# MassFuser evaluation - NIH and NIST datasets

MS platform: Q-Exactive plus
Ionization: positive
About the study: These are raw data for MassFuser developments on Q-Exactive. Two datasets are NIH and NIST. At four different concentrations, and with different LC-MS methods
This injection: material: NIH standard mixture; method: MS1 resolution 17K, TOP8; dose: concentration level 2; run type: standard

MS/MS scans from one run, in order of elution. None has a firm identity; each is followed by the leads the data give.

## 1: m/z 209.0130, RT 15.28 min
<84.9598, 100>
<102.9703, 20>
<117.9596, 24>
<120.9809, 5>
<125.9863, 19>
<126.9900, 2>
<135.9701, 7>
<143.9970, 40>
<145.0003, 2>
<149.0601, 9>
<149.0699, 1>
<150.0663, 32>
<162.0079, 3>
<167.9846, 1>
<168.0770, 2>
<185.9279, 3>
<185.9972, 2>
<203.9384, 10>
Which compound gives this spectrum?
Likely inorganic or metal-containing ion. Estimated probability 0.80.

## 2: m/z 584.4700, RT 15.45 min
<57.0704, 27> C4H9+
<71.0859, 31> C5H11+
<73.0651, 11> C4H9O+
<85.1012, 8> C6H13+
<89.0599, 100> C4H9O2+
<113.0945, 7>
<133.0862, 54> C6H13O3+
<177.1116, 30> C8H17O4+
<181.7990, 6>
<344.6726, 7>
<371.2286, 8> C16H35O9+
<466.7339, 8>
<467.5714, 7>
<508.8105, 7>
<540.0760, 8>
<540.1544, 7>
What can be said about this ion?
Tentatively CCCCCCCCCCCCCCOCCOCCOCCOCCOCCOCCOCCOCCO or a related isomer (C30H62O9, [M+NH4]+). Likely class: Organooxygen compounds. Estimated probability 0.58.
Chance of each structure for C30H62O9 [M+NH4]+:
CCCCCCCCCCCCCCOCCOCCOCCOCCOCCOCCOCCOCCO: 0.58
not listed: 0.42

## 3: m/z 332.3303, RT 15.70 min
<58.0659, 21> C3H8N+
<84.0947, 4>
<91.0543, 49> C7H7+
<93.8625, 3>
<240.2701, 18>
<279.1751, 5>
<285.8528, 7>
<308.8685, 8>
<332.3309, 100> C23H42N+ precursor
Best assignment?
[M]+ of C23H42N: Benzyl-dimethyl-tetradecylammonium, CCCCCCCCCCCCCC[N+](C)(C)Cc1ccccc1, or an isomer much like it. This scan alone may not settle the call. Estimated probability 0.92.
Chance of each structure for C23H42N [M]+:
Benzyl-dimethyl-tetradecylammonium, CCCCCCCCCCCCCC[N+](C)(C)Cc1ccccc1: 0.92
not listed: 0.08

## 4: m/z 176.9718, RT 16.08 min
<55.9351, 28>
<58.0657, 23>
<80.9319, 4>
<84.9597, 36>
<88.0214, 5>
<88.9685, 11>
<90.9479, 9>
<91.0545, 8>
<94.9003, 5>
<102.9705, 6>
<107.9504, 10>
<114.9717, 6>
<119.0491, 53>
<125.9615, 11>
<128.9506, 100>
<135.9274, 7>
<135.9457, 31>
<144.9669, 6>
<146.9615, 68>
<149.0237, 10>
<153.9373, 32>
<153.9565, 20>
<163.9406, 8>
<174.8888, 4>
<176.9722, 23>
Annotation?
Likely inorganic or metal-containing ion. Estimated probability 0.80.

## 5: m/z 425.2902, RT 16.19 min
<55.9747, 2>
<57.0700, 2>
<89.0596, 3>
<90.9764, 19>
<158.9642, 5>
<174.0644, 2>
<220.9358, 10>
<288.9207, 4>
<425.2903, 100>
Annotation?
Fragments with one fitting formula: 89.0596 C4H9O2+, 57.0700 C4H9+. No formula scored well. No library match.

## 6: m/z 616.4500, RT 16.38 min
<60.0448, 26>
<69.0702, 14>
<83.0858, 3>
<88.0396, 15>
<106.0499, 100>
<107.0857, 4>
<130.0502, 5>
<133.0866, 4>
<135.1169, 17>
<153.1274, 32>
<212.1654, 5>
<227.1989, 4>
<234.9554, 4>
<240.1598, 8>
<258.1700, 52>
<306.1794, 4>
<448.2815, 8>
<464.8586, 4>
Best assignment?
Fragments with one fitting formula: 153.1274 C10H17O+, 135.1169 C10H15+, 130.0502 C5H8NO3+, 106.0499 C3H8NO3+, 88.0396 C3H6NO2+, 69.0702 C5H9+, 60.0448 C2H6NO+. No formula scored well. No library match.

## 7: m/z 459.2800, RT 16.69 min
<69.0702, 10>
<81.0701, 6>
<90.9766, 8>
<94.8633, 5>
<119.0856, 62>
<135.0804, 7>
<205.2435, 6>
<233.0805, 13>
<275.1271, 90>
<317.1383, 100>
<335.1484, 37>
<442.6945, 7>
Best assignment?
Fragments with one fitting formula: 119.0856 C9H11+, 81.0701 C6H9+, 69.0702 C5H9+. No formula scored well. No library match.

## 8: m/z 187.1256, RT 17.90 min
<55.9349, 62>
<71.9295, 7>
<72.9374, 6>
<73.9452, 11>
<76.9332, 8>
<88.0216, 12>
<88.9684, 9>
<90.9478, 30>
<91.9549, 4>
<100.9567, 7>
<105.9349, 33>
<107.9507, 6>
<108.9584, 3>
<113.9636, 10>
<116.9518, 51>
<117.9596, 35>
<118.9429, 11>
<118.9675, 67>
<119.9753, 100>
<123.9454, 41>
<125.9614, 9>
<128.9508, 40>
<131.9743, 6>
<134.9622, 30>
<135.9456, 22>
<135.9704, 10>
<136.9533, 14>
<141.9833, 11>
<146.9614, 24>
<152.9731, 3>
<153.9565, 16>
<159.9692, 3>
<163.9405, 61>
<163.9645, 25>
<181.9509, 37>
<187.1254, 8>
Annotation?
Likely inorganic or metal-containing ion. Estimated probability 0.80.

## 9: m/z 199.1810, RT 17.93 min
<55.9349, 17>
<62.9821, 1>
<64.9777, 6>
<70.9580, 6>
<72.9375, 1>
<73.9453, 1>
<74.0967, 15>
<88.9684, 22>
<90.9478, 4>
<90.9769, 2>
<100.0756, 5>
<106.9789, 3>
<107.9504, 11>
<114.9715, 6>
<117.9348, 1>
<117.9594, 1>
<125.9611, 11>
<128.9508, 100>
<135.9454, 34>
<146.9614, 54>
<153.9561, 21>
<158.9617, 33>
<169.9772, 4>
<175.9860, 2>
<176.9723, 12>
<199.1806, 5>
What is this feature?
Likely inorganic or metal-containing ion. Estimated probability 0.80.

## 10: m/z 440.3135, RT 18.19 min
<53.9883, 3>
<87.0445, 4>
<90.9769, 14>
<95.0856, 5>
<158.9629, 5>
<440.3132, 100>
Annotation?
Fragments with one fitting formula: 95.0856 C7H11+, 87.0445 C4H7O2+. No formula scored well. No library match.

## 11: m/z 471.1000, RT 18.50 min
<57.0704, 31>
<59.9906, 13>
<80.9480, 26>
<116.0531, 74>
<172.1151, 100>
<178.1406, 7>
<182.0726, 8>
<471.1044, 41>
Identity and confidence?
Reads as aluminium adduct ion (AlC17H25O12Na+). Estimated probability 0.61.

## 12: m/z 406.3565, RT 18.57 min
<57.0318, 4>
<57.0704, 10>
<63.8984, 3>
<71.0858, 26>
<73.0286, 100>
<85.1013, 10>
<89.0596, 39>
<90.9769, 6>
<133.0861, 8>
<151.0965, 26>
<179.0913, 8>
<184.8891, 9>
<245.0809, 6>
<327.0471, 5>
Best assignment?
Fragments with one fitting formula: 133.0861 C6H13O3+, 89.0596 C4H9O2+, 85.1013 C6H13+, 73.0286 C3H5O2+, 71.0858 C5H11+, 57.0704 C4H9+. No formula scored well. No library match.

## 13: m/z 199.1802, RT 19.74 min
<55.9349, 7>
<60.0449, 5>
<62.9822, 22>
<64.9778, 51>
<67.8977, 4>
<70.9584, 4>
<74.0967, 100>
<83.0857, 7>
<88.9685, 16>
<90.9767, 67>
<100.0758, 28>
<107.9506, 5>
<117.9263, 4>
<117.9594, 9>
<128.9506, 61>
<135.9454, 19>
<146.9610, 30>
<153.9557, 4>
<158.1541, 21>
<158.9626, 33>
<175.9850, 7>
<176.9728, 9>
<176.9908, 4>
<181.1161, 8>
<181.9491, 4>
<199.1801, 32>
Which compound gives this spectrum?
Ion formula probably C11H23N2O+. This scan alone may not settle the call. Some main peaks are unassigned, so the spectrum may be mixed.

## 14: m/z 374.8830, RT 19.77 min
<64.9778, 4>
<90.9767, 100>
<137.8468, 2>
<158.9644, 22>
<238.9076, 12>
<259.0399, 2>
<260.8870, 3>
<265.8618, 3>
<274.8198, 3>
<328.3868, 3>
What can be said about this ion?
Likely inorganic or metal-containing ion. Estimated probability 0.80.

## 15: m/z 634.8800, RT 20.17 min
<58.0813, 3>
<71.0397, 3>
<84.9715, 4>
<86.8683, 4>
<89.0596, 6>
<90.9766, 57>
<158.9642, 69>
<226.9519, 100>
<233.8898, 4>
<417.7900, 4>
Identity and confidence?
Likely inorganic or metal-containing ion. Estimated probability 0.80.
